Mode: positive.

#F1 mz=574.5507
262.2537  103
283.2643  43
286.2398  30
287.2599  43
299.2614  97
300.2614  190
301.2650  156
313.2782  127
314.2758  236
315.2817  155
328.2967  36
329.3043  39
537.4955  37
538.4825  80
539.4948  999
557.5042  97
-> Best ion formula, uncertain: C38H72NO2+. Some main peaks are unassigned, so the spectrum may be mixed. Observed at 451 s.

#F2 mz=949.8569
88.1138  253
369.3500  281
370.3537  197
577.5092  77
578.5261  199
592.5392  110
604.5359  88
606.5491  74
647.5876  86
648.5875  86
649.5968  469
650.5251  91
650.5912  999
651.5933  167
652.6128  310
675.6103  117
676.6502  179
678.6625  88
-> Best ion formula, uncertain: C61H114NaO5+. Another ion of the same compound would help confirm this. Observed at 687 s.

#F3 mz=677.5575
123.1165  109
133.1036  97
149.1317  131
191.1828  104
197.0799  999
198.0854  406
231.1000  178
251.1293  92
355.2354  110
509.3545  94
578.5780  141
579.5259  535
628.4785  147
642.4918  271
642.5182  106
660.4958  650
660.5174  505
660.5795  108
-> Low-mass fragments fit 123.1165 C9H15+. Observed at 477 s.

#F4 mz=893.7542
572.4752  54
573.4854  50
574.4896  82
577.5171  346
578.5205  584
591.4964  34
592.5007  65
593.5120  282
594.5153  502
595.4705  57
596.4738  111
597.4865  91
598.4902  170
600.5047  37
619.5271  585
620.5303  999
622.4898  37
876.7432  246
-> Best ion formula, uncertain: C56H102NaO6+. Observed at 578 s.
Annotated peaks: m/z 595.4705 C37H64NaO4+; m/z 596.4738 C37H65NaO4+•; m/z 598.4902 C37H67NaO4+•

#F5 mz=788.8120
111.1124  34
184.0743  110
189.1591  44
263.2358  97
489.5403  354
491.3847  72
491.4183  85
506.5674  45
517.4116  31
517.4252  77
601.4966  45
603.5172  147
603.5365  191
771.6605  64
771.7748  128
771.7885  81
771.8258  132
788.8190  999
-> Losses from the precursor: NH3 to 771.7885. Observed at 719 s.

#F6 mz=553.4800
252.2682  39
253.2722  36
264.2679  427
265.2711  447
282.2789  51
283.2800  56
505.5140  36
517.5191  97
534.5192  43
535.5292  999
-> Composition C34H65O5+; not identified further. Another ion of the same compound would help confirm this. Some main peaks are unassigned, so the spectrum may be mixed. Observed at 425 s.

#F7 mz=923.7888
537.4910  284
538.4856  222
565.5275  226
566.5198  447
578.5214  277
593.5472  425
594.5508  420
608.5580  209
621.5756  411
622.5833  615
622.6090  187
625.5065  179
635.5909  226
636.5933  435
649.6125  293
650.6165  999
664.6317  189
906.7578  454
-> Best ion formula, uncertain: C59H104NO6+. The selected precursor is its M+1 isotope peak. Estimated probability 0.75. Observed at 675 s.

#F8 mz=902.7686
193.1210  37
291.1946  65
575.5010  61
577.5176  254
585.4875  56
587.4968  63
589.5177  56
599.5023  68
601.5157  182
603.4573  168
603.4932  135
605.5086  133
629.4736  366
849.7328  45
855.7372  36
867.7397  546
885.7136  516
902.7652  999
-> Best ion formula, uncertain: C56H102NO7+. The selected precursor is its M+2 isotope peak. Observed at 545 s.

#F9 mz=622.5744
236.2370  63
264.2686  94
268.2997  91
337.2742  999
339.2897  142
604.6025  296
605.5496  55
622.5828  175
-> Best ion formula, uncertain: C39H76NO4+. Observed at 505 s.
Annotated peaks: m/z 236.2370 C16H30N+; m/z 264.2686 C18H34N+; m/z 268.2997 C18H38N+; m/z 337.2742 C21H37O3+; m/z 339.2897 C21H39O3+; m/z 605.5496 C39H73O4+ (NH3 lost); m/z 622.5828 C39H76NO4+ (precursor)

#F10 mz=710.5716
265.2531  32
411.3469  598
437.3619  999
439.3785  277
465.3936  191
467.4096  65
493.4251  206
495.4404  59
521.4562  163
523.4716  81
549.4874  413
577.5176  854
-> Candidate ion formulas, none certain: C45H76NO5+ (97% of fragment height). Observed at 545 s.

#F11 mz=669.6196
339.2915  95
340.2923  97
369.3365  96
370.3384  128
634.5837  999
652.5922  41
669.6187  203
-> Best ion formula, uncertain: C41H82NO5+. The selected precursor is its M+1 isotope peak. Observed at 531 s.

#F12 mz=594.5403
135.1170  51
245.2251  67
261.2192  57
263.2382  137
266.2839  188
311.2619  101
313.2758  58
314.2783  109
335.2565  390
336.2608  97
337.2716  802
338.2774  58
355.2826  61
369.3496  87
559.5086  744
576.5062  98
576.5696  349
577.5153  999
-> Likely formula C37H68O4 ([M+NH4]+, ion C37H72NO4+). Estimated probability 0.94. Observed at 461 s.
Annotated peaks: m/z 135.1170 C10H15+; m/z 245.2251 C18H29+; m/z 263.2382 C18H31O+; m/z 266.2839 C18H36N+; m/z 311.2619 C22H33N+•; m/z 337.2716 C21H37O3+; m/z 355.2826 C21H39O4+; m/z 559.5086 C37H67O3+ (H2O + NH3 lost); m/z 577.5153 C37H69O4+ (NH3 lost)

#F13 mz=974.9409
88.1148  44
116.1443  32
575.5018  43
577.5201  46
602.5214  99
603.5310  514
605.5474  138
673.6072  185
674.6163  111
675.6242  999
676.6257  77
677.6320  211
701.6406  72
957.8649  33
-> Best ion formula, uncertain: C63H124NO5+. Estimated probability 0.79. Observed at 671 s.
Annotated peaks: m/z 577.5201 C37H69O4+; m/z 605.5474 C39H73O4+; m/z 674.6163 C44H82O4+•; m/z 675.6242 C44H83O4+

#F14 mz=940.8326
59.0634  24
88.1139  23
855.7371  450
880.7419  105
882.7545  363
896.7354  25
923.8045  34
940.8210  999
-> Best ion formula, uncertain: C60H110NO6+. Estimated probability 0.66. Observed at 853 s.
Annotated peaks: m/z 855.7371 C54H97NO6+•; m/z 882.7545 C56H100NO6+ (C4H10 lost); m/z 923.8045 C60H107O6+ (NH3 lost)

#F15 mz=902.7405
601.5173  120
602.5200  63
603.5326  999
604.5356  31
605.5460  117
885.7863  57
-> Likely formula C55H96O8 ([M+NH4]+, ion C55H100NO8+). Estimated probability 0.88. Observed at 748 s.
Annotated peaks: m/z 601.5173 C39H69O4+; m/z 603.5326 C39H71O4+; m/z 605.5460 C39H73O4+

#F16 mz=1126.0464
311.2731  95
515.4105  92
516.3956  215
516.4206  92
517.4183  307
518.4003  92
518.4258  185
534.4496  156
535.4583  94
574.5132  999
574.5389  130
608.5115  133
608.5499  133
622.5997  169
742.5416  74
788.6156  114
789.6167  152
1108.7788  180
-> Best ion formula, uncertain: C70H138N2NaO6+. Another ion of the same compound would help confirm this. Observed at 427 s.

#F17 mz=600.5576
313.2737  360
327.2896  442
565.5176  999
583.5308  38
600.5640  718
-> Candidate ion formulas, none certain: C36H74NO5+ (100% of fragment height). Under C36H74NO5+: assigned ions: 565.5176 C36H69O4+, 327.2896 C20H39O3+, 313.2737 C19H37O3+. Observed at 479 s.

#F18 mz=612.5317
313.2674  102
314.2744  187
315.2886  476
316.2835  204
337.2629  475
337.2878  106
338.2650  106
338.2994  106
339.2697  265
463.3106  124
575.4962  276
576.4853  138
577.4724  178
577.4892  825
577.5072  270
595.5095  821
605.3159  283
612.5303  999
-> Candidate ion formulas, none certain: C40H70NO3+ (53% of fragment height). Under C40H70NO3+: peaks explained: 595.5095 C40H67O3+, 339.2697 C24H35O+, 337.2878 C25H37+, 316.2835 C18H38NO3+, 315.2886 C19H39O3+. Losses from the precursor: NH3 to 595.5095. Observed at 431 s.

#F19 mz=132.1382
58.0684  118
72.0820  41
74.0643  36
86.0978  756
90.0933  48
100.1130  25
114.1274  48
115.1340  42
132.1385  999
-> Best ion formula, uncertain: C7H18NO+. The call may need more than this one scan. Observed at 716 s.

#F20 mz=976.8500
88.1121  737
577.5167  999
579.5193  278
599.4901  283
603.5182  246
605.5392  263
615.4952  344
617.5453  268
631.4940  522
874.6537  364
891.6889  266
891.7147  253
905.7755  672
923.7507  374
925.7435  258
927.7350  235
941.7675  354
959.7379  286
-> Low-mass fragments fit 88.1121 C5H14N+. Observed at 522 s.

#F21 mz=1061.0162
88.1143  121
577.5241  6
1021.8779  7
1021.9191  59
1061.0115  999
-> Best ion formula, uncertain: C68H134NO6+. Observed at 707 s.

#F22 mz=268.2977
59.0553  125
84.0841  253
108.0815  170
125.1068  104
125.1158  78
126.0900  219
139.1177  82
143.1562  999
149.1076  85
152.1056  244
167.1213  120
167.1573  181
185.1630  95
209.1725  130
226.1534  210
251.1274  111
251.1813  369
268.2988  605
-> Unassigned. Observed at 499 s.

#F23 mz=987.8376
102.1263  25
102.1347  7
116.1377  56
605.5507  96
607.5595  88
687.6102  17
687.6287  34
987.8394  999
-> Best ion formula, uncertain: C63H112NaO6+. Observed at 657 s.
Annotated peaks: m/z 607.5595 C37H76NaO4+; m/z 687.6102 C48H79O2+; m/z 987.8394 C63H112NaO6+ (precursor)

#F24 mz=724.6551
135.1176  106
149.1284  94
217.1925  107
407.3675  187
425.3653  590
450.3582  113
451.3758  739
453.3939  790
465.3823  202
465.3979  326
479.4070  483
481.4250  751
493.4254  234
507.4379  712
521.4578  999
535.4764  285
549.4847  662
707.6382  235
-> Low-mass fragments fit 135.1176 C10H15+. Observed at 548 s.

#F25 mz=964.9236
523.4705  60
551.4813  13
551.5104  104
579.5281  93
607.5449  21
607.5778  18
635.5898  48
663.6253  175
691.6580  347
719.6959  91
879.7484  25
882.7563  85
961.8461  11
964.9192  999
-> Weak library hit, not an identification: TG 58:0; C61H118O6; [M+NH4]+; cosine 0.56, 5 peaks. Observed at 705 s.

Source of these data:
Source: Homo sapiens
Sample: material: white adipose tissue; dose: 1 uM; method: positive ion mode; time: 7 days
Title: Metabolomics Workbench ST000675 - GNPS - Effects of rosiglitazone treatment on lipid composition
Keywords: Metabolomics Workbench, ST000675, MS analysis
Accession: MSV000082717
